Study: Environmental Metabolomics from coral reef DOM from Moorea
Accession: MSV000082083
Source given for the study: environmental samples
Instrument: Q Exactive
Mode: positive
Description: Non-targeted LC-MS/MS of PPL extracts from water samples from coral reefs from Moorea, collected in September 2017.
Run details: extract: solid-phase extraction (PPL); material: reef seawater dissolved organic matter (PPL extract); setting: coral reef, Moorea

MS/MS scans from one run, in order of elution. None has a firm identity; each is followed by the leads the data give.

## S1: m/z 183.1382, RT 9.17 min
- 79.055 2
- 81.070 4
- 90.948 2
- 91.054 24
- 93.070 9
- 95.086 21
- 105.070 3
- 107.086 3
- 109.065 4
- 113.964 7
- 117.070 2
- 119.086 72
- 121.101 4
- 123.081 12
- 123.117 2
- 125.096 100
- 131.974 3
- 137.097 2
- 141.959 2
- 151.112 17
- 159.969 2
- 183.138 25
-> Fragments with one fitting formula: 151.112 C10H15O+, 125.096 C8H13O+, 123.081 C8H11O+, 95.086 C7H11+, 93.070 C7H9+. Formula: undetermined. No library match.

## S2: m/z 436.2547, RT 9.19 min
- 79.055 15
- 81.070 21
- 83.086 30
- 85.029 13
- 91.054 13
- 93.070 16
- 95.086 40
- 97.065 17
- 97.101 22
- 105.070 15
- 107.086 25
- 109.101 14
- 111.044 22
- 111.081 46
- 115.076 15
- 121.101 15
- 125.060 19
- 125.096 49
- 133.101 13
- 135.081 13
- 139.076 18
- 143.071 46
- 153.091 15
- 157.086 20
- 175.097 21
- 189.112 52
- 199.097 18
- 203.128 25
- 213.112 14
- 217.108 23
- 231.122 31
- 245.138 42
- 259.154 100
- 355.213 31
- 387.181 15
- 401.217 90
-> Fragments with one fitting formula: 157.086 C8H13O3+, 143.071 C7H11O3+, 135.081 C9H11O+, 133.101 C10H13+, 125.096 C8H13O+, 125.060 C7H9O2+, 121.101 C9H13+, 115.076 C6H11O2+, 111.081 C7H11O+, 111.044 C6H7O2+, 109.101 C8H13+, 107.086 C8H11+, 105.070 C8H9+, 97.101 C7H13+, 97.065 C6H9O+, 95.086 C7H11+, 93.070 C7H9+, 91.054 C7H7+, 85.029 C4H5O2+, 83.086 C6H11+, 81.070 C6H9+, 79.055 C6H7+. Formula: undetermined. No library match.

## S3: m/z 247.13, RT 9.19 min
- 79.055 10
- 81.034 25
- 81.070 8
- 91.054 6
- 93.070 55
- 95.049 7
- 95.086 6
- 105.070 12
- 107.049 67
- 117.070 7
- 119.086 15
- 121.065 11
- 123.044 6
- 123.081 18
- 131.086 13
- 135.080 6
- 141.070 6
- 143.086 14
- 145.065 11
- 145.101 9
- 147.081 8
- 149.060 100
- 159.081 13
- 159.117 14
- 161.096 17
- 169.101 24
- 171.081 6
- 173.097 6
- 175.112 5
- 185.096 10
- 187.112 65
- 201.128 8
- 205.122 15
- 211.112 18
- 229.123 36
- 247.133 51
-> Fragments with one fitting formula: 135.080 C9H11O+, 123.081 C8H11O+, 123.044 C7H7O2+, 121.065 C8H9O+, 119.086 C9H11+, 107.049 C7H7O+, 105.070 C8H9+, 95.086 C7H11+, 95.049 C6H7O+, 93.070 C7H9+, 91.054 C7H7+, 81.070 C6H9+, 81.034 C5H5O+, 79.055 C6H7+. Formula: undetermined. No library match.

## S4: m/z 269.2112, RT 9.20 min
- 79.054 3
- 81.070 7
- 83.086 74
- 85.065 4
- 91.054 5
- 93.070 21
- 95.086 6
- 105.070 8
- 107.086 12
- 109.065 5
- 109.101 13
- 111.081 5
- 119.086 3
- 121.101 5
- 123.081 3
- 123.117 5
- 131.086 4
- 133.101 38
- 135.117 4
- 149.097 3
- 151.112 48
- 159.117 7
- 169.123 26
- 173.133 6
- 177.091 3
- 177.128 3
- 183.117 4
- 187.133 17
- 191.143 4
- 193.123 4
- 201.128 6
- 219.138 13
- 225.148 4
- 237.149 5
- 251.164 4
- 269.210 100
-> Fragments with one fitting formula: 169.123 C10H17O2+, 151.112 C10H15O+, 123.117 C9H15+, 121.101 C9H13+, 111.081 C7H11O+, 109.101 C8H13+, 109.065 C7H9O+, 107.086 C8H11+, 95.086 C7H11+, 93.070 C7H9+, 85.065 C5H9O+, 83.086 C6H11+, 81.070 C6H9+. Formula: undetermined. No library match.

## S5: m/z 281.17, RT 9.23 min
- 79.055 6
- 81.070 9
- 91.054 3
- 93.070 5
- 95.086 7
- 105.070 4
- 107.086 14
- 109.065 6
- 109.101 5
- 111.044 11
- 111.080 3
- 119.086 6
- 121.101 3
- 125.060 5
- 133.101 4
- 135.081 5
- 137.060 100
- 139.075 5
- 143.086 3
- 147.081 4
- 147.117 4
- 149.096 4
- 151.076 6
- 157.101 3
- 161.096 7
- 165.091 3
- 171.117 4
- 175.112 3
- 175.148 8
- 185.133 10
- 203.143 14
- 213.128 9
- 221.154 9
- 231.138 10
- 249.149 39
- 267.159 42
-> Fragments with one fitting formula: 119.086 C9H11+, 109.065 C7H9O+, 107.086 C8H11+, 95.086 C7H11+, 93.070 C7H9+, 81.070 C6H9+, 79.055 C6H7+. Formula: undetermined. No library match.

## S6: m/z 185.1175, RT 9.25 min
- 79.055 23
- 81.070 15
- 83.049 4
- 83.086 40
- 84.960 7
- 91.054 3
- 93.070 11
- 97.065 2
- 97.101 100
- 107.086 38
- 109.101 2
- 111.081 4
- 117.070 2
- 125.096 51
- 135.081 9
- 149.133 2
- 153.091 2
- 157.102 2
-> Fragments with one fitting formula: 125.096 C8H13O+, 107.086 C8H11+, 97.101 C7H13+, 93.070 C7H9+, 83.086 C6H11+, 81.070 C6H9+, 79.055 C6H7+. Formula: undetermined. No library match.

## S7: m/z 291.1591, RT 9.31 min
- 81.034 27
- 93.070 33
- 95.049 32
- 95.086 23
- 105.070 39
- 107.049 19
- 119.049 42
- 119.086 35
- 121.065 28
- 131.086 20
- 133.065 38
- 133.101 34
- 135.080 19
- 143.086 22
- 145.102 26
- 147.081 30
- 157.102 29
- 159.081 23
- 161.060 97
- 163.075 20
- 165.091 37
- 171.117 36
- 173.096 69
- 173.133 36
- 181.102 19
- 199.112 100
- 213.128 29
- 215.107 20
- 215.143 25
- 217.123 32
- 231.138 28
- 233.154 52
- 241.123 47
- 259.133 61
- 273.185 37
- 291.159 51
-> Fragments with one fitting formula: 173.133 C13H17+, 171.117 C13H15+, 157.102 C12H13+, 145.102 C11H13+, 143.086 C11H11+, 133.101 C10H13+, 131.086 C10H11+, 121.065 C8H9O+, 119.086 C9H11+, 107.049 C7H7O+, 105.070 C8H9+, 95.086 C7H11+, 95.049 C6H7O+, 93.070 C7H9+, 81.034 C5H5O+. Formula: undetermined. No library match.

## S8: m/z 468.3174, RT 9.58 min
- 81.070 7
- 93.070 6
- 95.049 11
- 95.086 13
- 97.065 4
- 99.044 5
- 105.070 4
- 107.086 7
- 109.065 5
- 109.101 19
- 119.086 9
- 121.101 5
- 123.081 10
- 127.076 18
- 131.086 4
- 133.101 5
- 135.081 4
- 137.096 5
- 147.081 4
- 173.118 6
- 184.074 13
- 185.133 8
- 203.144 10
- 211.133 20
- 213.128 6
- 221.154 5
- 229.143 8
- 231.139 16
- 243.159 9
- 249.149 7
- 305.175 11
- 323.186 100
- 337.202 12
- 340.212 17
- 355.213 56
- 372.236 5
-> Fragments with one fitting formula: 173.118 C9H17O3+, 133.101 C10H13+, 127.076 C7H11O2+, 123.081 C8H11O+, 121.101 C9H13+, 119.086 C9H11+, 109.101 C8H13+, 107.086 C8H11+, 95.086 C7H11+, 95.049 C6H7O+, 93.070 C7H9+, 81.070 C6H9+. Formula: undetermined. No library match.

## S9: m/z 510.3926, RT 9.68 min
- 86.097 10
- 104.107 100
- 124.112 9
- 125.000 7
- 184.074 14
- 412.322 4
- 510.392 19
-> Fragments with one fitting formula: 124.112 C8H14N+, 104.107 C5H14NO+, 86.097 C5H12N+. Often a marker: 104.107 (choline); isomers are possible. Formula: undetermined. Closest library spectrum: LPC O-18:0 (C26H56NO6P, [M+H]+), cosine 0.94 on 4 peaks; too weak to name it.

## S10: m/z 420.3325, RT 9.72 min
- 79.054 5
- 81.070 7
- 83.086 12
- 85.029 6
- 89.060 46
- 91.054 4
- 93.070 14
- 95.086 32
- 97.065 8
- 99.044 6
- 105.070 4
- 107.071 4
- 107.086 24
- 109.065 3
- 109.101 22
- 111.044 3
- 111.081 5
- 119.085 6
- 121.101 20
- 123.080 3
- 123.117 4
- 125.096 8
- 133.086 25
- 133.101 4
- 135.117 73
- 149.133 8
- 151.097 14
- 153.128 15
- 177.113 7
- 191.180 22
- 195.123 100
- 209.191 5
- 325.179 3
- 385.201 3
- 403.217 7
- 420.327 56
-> Fragments with one fitting formula: 153.128 C10H17O+, 151.097 C6H15O4+, 149.133 C11H17+, 135.117 C10H15+, 133.086 C6H13O3+, 125.096 C8H13O+, 121.101 C9H13+, 119.085 C9H11+, 109.101 C8H13+, 107.086 C8H11+, 99.044 C5H7O2+, 97.065 C6H9O+, 95.086 C7H11+, 93.070 C7H9+, 89.060 C4H9O2+, 85.029 C4H5O2+, 83.086 C6H11+, 81.070 C6H9+. Often a marker: 133.086 (polyethylene glycol unit), 89.060 (polyethylene glycol unit); isomers are possible. Formula: undetermined. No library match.

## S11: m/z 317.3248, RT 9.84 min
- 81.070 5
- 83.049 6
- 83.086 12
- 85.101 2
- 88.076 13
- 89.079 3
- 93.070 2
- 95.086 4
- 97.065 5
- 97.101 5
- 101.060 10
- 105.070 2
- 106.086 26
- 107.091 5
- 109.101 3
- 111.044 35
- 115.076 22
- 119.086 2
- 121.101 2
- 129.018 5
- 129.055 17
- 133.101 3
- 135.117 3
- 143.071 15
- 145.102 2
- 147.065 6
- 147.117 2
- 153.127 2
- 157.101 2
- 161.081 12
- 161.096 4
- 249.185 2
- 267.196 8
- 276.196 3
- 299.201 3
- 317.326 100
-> Tentative composition C19H42NO2+. The selected precursor is its M+1 isotope peak.

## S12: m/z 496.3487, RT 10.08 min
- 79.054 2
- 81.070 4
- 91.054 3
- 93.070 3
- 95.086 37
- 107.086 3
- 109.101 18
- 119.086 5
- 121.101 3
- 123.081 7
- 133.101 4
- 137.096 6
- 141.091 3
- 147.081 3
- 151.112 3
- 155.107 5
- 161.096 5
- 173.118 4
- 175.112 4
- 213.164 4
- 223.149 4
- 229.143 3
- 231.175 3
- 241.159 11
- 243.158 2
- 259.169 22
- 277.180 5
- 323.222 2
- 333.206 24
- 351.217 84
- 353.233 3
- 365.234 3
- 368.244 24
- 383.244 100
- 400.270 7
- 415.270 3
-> Fragments with one fitting formula: 155.107 C9H15O2+, 137.096 C9H13O+, 123.081 C8H11O+, 119.086 C9H11+, 109.101 C8H13+, 95.086 C7H11+. Formula: undetermined. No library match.

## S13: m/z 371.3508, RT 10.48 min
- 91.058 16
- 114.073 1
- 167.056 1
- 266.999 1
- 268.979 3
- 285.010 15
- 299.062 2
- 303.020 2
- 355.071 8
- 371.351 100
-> Likely siloxane background ion.

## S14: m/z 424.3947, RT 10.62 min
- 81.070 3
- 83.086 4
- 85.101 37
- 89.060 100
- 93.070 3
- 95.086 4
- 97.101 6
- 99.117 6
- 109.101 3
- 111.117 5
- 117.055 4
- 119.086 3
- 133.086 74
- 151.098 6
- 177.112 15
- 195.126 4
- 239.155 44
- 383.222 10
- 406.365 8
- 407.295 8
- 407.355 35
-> Fragments with one fitting formula: 151.098 C7H11N4+, 133.086 C6H13O3+, 111.117 C8H15+, 99.117 C7H15+, 97.101 C7H13+, 89.060 C4H9O2+, 85.101 C6H13+. Often a marker: 133.086 (polyethylene glycol unit), 89.060 (polyethylene glycol unit); isomers are possible. Formula: undetermined. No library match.

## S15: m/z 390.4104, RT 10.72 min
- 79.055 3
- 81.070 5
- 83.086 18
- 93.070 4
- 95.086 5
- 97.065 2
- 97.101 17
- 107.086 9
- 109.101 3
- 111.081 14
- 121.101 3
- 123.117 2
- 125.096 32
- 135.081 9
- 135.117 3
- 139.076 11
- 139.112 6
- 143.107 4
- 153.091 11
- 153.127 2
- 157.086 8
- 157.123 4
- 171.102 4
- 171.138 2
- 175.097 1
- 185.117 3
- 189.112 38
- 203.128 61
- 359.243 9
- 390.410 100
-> Fragments with one fitting formula: 171.102 C9H15O3+, 157.123 C9H17O2+, 157.086 C8H13O3+, 143.107 C8H15O2+, 139.112 C9H15O+, 135.081 C9H11O+, 125.096 C8H13O+, 111.081 C7H11O+, 109.101 C8H13+, 107.086 C8H11+, 97.101 C7H13+, 95.086 C7H11+, 93.070 C7H9+, 83.086 C6H11+, 81.070 C6H9+. Formula: undetermined. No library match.
